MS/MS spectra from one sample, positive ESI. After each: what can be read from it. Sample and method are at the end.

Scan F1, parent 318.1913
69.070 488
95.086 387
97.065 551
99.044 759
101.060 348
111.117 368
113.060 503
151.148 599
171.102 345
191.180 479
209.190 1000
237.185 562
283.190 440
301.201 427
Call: Ion formula probably C15H28NO6+. A better scan would help confirm this. It comes off at 244 s.
Peak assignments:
- m/z 69.070 C5H9+
- m/z 95.086 C7H11+
- m/z 97.065 C6H9O+
- m/z 99.044 C5H7O2+
- m/z 101.060 C5H9O2+
- m/z 111.117 C8H15+
- m/z 113.060 C6H9O2+
- m/z 151.148 C11H19+
- m/z 171.102 C9H15O3+
- m/z 191.180 C14H23+
- m/z 209.190 C14H25O+

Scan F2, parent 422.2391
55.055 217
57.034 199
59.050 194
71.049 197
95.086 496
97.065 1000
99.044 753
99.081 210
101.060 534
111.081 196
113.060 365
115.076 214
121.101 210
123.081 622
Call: Likely formula C19H32O9 ([M+NH4]+, ion C19H36NO9+). It comes off at 243 s.
Peak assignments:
- m/z 55.055 C4H7+
- m/z 57.034 C3H5O+
- m/z 59.050 C3H7O+
- m/z 71.049 C4H7O+
- m/z 95.086 C7H11+
- m/z 97.065 C6H9O+
- m/z 99.044 C5H7O2+
- m/z 99.081 C6H11O+
- m/z 101.060 C5H9O2+
- m/z 111.081 C7H11O+
- m/z 113.060 C6H9O2+
- m/z 115.076 C6H11O2+

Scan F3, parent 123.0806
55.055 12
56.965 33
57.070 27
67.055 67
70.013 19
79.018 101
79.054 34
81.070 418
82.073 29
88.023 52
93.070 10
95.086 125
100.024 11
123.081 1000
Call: Likely formula C8H10O ([M+H]+, ion C8H11O+). It comes off at 244 s.
Peak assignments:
- m/z 57.070 C4H9+ loss of C4H2O
- m/z 67.055 C5H7+ loss of C3H4O
- m/z 79.018 C5H3O+ loss of C3H8
- m/z 79.054 C6H7+ loss of C2H4O
- m/z 81.070 C6H9+ loss of C2H2O
- m/z 95.086 C7H11+ loss of CO

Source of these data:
Source: Mus musculus
Acquired on: Q Exactive
Sample metadata: material: feces; treatment: mono-colonized with Bacteroides massiliensis
Study: Mono-Colonized GF Reporter Mice
Tags: Germ-free, Mouse
